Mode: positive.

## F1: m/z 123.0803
55.9349 6 | 67.0545 34 = C5H7+ loss of C3H4O | 72.9374 52 | 79.0544 28 = C6H7+ loss of C2H4O | 81.0700 25 = C6H9+ loss of C2H2O | 90.9476 24 | 93.0701 9 = C7H9+ loss of CH2O | 95.0490 23 = C6H7O+ loss of C2H4 | 95.0855 45 = C7H11+ loss of CO | 99.9478 6 | 106.0732 6 | 108.9581 8 | 113.9639 9 | 123.0804 100 = C8H11O+ precursor.
Result: C8H11O+; most likely C8H10O as [M+H]+. No structure assigned. Eluted at 56 s.
Chance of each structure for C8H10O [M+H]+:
5% 2-Methylbenzyl alcohol, Cc1ccccc1CO
4% 3-methylbenzyl alcohol, Cc1cccc(CO)c1
4% 4-Ethylphenol, CCc1ccc(O)cc1
4% 1-Phenylethanol, CC(O)c1ccccc1
3% 4-Methylbenzyl alcohol, Cc1ccc(CO)cc1
80% none of these

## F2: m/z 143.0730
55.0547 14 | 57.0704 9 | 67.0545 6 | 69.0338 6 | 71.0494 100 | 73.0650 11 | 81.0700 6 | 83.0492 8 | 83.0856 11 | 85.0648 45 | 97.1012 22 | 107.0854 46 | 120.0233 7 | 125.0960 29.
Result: No formula scored well. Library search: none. Eluted at 57 s.

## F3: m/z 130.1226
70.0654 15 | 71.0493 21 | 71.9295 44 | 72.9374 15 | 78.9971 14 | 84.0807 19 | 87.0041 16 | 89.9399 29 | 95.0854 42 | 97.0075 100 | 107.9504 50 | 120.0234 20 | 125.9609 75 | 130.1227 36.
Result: C7H16NO+; most likely C7H15NO as [M+H]+. No structure assigned. Some main peaks are unassigned, so the spectrum may be mixed. Eluted at 57 s.

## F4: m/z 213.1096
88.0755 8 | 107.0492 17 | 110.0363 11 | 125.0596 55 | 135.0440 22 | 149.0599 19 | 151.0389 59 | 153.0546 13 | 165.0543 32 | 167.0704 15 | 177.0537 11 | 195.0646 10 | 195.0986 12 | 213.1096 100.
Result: Neutral losses: H2O to 195.0986. By mass alone: 167.0704 C9H11O3+, 153.0546 C8H9O3+, 88.0755 C4H10NO+. No formula scored well. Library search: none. Eluted at 58 s.

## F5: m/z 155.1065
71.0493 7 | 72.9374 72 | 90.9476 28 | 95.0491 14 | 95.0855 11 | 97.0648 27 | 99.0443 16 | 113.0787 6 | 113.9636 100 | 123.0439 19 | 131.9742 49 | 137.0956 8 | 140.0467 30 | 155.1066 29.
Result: C9H15O2+; most likely C9H14O2 as [M+H]+. No structure assigned. Some main peaks are unassigned, so the spectrum may be mixed. Eluted at 59 s.

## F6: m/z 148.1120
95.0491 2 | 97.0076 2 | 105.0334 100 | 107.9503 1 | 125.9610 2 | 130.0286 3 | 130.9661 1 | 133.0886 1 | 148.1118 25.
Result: Best ion formula, uncertain: C10H14N+. May be an in-source fragment. Some main peaks are unassigned, so the spectrum may be mixed. Eluted at 60 s.

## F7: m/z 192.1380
58.0655 4 = C3H8N+ | 86.0591 3 = C4H8NO+ | 134.0594 3 = C8H8NO+ loss of C4H10 | 137.0596 12 | 148.1132 3 | 164.1076 4 = C10H14NO+ loss of C2H4 | 174.1275 8 = C12H16N+ loss of H2O | 177.0780 6 | 192.1380 100 = C12H18NO+ precursor.
Result: C12H18NO+; most likely C12H17NO as [M+H]+. No structure assigned. Eluted at 60 s.
Chance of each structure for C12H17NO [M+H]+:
28% Pentedrone, CCCC(NC)C(=O)c1ccccc1
4% (2-ethyl-3,4-dihydro-1H-isoquinolin-6-yl)methanol, CCN1CCc2cc(CO)ccc2C1
68% none of these

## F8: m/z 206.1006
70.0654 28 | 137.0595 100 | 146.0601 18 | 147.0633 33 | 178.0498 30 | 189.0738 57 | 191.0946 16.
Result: [M+H]+ of C11H12N2O2, probably Tryptophan, NC(Cc1c[nH]c2ccccc12)C(=O)O. Likely class: Indoles and derivatives. The selected precursor is its M+1 isotope peak. Eluted at 62 s.

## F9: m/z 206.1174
70.0654 17 = C4H8N+ | 71.0604 3 | 81.0573 5 | 122.0983 4 | 137.0596 61 = C8H9O2+ loss of C4H7N | 147.0632 13 | 153.0941 4 | 178.0497 9 | 189.0738 17 | 191.0942 9 = C11H13NO2+• | 204.0926 4 | 206.1176 100 = C12H16NO2+ precursor.
Result: The ion is C12H16NO2+. A better scan would help confirm this. Eluted at 64 s.

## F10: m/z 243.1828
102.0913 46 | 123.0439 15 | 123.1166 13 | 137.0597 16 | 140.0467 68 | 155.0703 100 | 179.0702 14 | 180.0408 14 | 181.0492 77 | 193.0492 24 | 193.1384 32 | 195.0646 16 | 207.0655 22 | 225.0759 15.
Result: By mass alone: 123.1166 C9H15+, 102.0913 C5H12NO+. No formula scored well. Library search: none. Eluted at 65 s.

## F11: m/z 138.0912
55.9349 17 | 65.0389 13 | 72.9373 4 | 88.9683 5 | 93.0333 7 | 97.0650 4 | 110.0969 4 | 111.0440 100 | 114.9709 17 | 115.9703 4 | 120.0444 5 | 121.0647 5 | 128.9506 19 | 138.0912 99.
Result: Best ion formula, uncertain: C8H12NO+. Some main peaks are unassigned, so the spectrum may be mixed. Eluted at 65 s.

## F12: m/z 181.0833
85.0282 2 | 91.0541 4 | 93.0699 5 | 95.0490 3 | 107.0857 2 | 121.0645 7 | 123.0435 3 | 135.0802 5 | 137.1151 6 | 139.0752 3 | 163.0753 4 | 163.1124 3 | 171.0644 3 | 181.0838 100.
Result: Best ion formula, uncertain: C8H14NaO3+. A better scan would help confirm this. Eluted at 65 s.

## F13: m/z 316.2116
57.0702 4 = C4H9+ | 81.0699 3 | 84.0807 6 = C5H10N+ | 85.0648 9 = C5H9O+ | 99.0438 6 = C5H7O2+ | 102.0912 7 = C5H12NO+ | 115.0393 6 = C5H7O3+ | 123.1166 4 = C9H15+ | 144.0655 3 | 159.0650 27 = C7H11O4+ | 176.0915 24 = C7H14NO4+ | 184.1687 2 | 216.1228 96 = C10H18NO4+ | 316.2115 100 = C16H30NO5+ precursor.
Result: Tentatively COC(=O)CCC(=O)OCCN1C(C)(C)CC(O)CC1(C)C (C16H29NO5, [M+H]+). Eluted at 67 s.
Chance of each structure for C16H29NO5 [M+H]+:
66% COC(=O)CCC(=O)OCCN1C(C)(C)CC(O)CC1(C)C
6% C=C(CC(=O)OC)OOCCN1C(C)(C)CC(O)CC1(C)C
3% COC(=O)CCC(=O)OCCN1C(C)(C)CCC(O)C1(C)C
25% none of these

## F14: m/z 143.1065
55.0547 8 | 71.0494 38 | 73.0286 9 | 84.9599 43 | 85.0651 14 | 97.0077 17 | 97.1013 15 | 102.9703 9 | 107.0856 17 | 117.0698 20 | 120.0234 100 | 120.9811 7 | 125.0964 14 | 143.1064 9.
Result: The ion is C8H15O2+. Some main peaks are unassigned, so the spectrum may be mixed. Eluted at 68 s.

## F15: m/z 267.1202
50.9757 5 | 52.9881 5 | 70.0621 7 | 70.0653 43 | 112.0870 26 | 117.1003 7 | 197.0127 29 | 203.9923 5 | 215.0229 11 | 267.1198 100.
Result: By mass alone: 112.0870 C5H10N3+, 70.0653 C4H8N+. No formula scored well. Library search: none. Eluted at 71 s.

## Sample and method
Source given for the study: environmental samples
MS platform: Q Exactive
Method: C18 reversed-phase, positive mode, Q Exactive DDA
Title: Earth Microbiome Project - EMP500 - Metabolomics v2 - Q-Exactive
